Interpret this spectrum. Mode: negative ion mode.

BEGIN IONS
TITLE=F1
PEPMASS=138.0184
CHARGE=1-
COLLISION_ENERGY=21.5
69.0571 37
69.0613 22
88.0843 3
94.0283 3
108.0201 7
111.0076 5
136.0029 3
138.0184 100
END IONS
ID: Likely inorganic or metal-containing ion. A better scan would help confirm this. Eluted at 17.9 min.

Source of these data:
Organism: Solanum lycopersicum
MS platform: Thermo Q Exactive Plus Orbitrap
Method: C30 reversed phase, negative mode
Extract: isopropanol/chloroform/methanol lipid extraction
Strain: Moneymaker
Treatment: hypoxia (48 h waterlogging)
Material: roots
Study: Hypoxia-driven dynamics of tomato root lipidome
